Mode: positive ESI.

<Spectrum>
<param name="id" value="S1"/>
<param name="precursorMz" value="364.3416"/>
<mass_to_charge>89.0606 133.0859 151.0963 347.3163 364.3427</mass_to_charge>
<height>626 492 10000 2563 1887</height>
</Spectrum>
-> Likely 2-[2-(2-tetradecoxyethoxy)ethoxy]ethanol, CCCCCCCCCCCCCCOCCOCCOCCO or a close isomer (C20H42O4, [M+NH4]+). Estimated probability 0.72. RT = 2.8 min.
Peak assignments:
- m/z 364.3427 precursor
- m/z 347.3163 C20H43O4+
- m/z 151.0963 C6H15O4+
Ranked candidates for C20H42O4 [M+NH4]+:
- 2-[2-(2-tetradecoxyethoxy)ethoxy]ethanol, CCCCCCCCCCCCCCOCCOCCOCCO, p=0.72
- not listed, p=0.28

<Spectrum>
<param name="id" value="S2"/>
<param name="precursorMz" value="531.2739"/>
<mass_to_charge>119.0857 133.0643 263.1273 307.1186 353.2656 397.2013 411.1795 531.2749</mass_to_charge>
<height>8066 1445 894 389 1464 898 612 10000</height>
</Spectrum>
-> Tentative composition C33H39O6+. This ion alone may not settle the call. Estimated probability 0.51. RT = 2.8 min.
Peak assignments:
- m/z 531.2749 precursor
- m/z 411.1795 C24H27O6+
- m/z 397.2013 C24H29O5+
- m/z 307.1186 C16H19O6+
- m/z 263.1273 C15H19O4+
- m/z 133.0643 C9H9O+
- m/z 119.0857 C9H11+

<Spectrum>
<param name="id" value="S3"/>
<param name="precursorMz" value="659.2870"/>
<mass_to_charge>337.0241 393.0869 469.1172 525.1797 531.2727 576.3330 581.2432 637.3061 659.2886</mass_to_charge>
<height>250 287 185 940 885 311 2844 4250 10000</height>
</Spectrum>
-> Tentative composition C33H50NaO8P2+. RT = 2.8 min

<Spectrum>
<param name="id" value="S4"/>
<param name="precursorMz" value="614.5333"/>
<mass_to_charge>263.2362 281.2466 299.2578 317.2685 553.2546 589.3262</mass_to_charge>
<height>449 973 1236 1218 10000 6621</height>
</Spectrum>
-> Tentative composition C36H72NO6+. A better scan would help confirm this. Much of the strong signal is not assigned to this ion. RT = 2.9 min

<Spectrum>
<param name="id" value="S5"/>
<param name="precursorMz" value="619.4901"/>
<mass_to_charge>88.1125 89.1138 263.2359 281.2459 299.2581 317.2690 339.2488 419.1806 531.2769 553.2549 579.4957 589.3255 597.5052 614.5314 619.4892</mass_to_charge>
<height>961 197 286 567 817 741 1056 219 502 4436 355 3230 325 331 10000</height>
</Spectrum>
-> Tentative composition C36H68NaO6+. This ion alone may not settle the call. RT = 2.9 min

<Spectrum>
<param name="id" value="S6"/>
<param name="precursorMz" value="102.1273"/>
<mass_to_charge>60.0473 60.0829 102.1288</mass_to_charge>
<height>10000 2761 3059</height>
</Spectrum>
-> Tentative composition C6H16N+. Much of the strong signal is not assigned to this ion. RT = 2.9 min

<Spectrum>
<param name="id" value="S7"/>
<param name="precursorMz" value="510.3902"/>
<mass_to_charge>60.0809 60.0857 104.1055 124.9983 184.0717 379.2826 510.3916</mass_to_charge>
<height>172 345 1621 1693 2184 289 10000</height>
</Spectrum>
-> The ion is C26H57NO6P+. A better scan would help confirm this. RT = 3.0 min

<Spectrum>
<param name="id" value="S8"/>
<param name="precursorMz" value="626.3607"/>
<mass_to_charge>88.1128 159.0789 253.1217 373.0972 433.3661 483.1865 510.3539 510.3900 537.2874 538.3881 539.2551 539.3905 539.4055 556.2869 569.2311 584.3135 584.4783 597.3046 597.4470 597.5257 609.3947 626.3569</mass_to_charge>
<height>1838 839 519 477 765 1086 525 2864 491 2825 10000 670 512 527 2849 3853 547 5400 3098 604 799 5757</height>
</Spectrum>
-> Neutral losses: C3H6 to 584.3135. By mass alone: 88.1128 C5H14N+. RT = 3.0 min

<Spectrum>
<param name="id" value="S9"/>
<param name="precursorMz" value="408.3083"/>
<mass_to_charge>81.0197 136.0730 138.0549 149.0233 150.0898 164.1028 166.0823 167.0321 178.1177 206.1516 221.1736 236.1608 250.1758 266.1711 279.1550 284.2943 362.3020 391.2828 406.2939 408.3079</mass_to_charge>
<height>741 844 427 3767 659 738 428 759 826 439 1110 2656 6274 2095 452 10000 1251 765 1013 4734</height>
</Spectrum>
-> Tentative composition C24H42NO4+. A better scan would help confirm this. Estimated probability 0.71. RT = 3.0 min.
Peak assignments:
- m/z 408.3079 precursor
- m/z 391.2828 C24H39O4+
- m/z 284.2943 C18H38NO+
- m/z 221.1736 C11H25O4+
- m/z 149.0233 C8H5O3+

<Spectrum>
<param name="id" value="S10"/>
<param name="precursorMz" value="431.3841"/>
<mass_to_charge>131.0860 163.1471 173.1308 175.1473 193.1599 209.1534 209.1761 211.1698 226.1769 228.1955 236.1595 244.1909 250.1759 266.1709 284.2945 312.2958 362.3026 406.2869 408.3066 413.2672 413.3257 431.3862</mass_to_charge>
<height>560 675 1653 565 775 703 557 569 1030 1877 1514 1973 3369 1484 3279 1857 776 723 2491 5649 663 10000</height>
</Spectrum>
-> By mass alone: 131.0860 C10H11+. RT = 3.1 min

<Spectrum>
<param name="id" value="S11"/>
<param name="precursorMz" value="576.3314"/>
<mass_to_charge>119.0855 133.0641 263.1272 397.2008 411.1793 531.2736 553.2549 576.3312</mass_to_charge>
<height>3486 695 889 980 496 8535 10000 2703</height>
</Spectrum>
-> Neutral losses: C2H7N to 531.2736. By mass alone: 119.0855 C9H11+. RT = 3.1 min

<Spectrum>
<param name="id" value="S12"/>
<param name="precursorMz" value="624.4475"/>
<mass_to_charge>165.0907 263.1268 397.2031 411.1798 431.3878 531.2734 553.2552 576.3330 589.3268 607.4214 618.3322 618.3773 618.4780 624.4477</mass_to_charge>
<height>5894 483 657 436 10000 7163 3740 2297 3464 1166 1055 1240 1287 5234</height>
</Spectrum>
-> Tentative composition C35H62NO8+. RT = 3.1 min

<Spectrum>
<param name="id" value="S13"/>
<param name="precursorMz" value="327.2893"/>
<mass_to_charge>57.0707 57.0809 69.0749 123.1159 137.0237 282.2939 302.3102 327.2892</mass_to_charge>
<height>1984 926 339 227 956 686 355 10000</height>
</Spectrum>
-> Tentative composition C20H39O3+. A better scan would help confirm this. RT = 3.2 min

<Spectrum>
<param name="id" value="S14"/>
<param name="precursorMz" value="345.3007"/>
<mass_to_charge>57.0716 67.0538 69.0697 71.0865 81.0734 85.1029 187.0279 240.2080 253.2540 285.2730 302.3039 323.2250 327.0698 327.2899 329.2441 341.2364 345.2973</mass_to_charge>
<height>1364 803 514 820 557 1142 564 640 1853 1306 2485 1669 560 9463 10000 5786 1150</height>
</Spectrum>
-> The ion is C20H41O4+. Much of the strong signal is not assigned to this ion. RT = 3.2 min

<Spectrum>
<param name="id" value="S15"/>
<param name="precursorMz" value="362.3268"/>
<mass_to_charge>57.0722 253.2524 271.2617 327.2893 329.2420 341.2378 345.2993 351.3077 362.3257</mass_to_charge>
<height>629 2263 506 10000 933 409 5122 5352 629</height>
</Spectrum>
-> Probably MG 17:0, C20H40O4, as [M+NH4]+. Estimated probability 0.80. RT = 3.2 min.
Peak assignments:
- m/z 362.3257 precursor
- m/z 345.2993 C20H41O4+
- m/z 327.2893 C20H39O3+
- m/z 271.2617 C17H35O2+
- m/z 253.2524 C17H33O+

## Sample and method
Source: Homo sapiens
Study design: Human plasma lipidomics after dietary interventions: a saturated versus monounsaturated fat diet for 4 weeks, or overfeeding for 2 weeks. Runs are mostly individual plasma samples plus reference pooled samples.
Material: plasma
Project: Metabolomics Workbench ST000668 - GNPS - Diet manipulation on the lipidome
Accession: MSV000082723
